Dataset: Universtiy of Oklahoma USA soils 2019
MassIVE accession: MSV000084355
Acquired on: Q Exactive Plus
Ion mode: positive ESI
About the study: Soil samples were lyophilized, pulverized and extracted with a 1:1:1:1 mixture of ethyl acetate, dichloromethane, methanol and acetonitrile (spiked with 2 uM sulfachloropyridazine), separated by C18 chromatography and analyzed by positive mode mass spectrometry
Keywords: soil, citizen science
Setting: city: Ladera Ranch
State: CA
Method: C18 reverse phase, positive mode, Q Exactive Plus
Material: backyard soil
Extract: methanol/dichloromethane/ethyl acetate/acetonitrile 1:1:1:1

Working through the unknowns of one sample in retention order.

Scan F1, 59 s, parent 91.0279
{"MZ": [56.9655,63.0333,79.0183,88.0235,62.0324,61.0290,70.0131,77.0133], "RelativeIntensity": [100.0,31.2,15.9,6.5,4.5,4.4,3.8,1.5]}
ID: Precursor loses CO to 63.0333.

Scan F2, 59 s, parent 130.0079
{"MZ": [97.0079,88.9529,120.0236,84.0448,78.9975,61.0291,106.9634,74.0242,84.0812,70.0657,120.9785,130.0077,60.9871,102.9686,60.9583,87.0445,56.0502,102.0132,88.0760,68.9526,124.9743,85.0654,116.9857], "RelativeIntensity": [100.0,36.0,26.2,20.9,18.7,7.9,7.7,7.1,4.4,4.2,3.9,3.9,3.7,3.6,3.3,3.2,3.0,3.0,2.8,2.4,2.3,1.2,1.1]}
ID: Unknown.

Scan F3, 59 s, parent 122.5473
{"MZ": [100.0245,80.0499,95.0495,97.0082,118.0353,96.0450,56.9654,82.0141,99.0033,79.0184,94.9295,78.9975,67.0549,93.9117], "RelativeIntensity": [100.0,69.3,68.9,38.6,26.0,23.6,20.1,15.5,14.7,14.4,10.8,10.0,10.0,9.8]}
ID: Unknown.

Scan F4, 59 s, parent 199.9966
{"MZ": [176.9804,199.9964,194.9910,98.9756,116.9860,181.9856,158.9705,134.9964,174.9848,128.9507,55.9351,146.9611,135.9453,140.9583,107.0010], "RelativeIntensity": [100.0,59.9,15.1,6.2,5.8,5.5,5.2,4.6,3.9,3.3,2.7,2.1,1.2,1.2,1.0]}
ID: Reads as inorganic or metal-containing ion.

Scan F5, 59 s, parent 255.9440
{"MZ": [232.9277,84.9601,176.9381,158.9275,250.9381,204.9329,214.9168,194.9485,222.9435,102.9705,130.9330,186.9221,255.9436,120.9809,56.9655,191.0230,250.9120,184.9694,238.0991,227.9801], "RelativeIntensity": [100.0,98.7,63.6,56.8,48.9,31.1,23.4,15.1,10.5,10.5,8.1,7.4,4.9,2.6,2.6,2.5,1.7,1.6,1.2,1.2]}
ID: Reads as inorganic or metal-containing ion.

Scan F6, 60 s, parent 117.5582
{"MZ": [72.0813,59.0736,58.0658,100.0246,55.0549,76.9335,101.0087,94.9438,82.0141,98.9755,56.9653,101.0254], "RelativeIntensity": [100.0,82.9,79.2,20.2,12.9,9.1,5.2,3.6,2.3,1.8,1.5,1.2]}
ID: No annotation.

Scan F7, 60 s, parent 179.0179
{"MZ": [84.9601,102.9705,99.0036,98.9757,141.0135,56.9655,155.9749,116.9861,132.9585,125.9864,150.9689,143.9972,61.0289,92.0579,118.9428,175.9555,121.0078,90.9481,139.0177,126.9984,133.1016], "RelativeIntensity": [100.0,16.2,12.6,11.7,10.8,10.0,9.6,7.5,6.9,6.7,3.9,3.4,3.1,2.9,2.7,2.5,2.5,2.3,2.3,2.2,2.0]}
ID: Reads as inorganic or metal-containing ion.

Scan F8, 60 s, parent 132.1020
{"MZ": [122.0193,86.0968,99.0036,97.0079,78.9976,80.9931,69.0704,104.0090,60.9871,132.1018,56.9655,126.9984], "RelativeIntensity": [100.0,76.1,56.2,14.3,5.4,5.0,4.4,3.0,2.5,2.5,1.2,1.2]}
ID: Composition C6H14NO2+; not identified further. Some main peaks are unassigned, so the spectrum may be mixed.

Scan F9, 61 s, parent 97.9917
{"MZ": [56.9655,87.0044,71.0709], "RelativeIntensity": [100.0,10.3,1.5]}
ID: Reads as inorganic or metal-containing ion. This scan alone may not settle the call.

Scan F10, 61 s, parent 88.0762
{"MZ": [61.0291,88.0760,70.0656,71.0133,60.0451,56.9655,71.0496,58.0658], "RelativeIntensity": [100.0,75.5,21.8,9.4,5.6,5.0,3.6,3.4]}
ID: Ion formula probably C4H10NO+. Some main peaks are unassigned, so the spectrum may be mixed.

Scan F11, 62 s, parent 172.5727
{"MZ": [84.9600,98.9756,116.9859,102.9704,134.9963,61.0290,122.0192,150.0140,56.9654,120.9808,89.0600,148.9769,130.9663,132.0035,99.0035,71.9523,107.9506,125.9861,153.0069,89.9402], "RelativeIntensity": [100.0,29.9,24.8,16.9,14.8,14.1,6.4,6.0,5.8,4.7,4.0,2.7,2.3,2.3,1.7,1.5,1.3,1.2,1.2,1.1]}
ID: Reads as inorganic or metal-containing ion.

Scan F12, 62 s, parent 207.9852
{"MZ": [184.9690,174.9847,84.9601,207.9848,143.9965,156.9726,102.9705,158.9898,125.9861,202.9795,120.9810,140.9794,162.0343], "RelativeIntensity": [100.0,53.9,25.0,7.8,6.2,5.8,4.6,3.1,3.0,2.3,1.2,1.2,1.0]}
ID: Reads as inorganic or metal-containing ion.

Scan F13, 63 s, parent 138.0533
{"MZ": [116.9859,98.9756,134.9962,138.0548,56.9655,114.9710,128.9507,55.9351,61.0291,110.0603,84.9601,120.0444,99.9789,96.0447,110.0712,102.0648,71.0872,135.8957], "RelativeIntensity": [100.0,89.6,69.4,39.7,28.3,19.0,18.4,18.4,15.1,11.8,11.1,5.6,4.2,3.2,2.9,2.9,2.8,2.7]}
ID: Fragments with one fitting formula: 110.0603 C6H8NO+, 61.0291 C2H5O2+.

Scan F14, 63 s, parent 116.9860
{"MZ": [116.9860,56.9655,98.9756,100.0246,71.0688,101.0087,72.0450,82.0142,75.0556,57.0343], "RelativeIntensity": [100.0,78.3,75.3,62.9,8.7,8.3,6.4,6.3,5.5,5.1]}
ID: Precursor loses H2O to 98.9756, C2H4O2 to 56.9655.

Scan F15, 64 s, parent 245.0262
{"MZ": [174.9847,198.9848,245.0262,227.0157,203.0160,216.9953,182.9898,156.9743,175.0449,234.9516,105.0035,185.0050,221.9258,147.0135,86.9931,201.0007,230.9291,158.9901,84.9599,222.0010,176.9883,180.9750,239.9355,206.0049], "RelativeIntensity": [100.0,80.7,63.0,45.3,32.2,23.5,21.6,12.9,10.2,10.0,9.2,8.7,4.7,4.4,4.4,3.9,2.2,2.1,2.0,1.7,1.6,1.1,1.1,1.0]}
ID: Candidate ion formulas, none certain: C13H9O3S+, score 0.42. Precursor loses H2O to 227.0157, C2H4 to 216.9953, C2H2O to 203.0160, C2H6O to 198.9848.

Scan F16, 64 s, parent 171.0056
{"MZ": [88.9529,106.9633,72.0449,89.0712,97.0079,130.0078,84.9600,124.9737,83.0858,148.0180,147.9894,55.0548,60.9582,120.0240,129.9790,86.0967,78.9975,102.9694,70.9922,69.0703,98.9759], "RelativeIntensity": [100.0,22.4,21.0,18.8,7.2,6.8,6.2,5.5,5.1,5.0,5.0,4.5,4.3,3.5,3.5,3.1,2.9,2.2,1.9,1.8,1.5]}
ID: Unassigned.
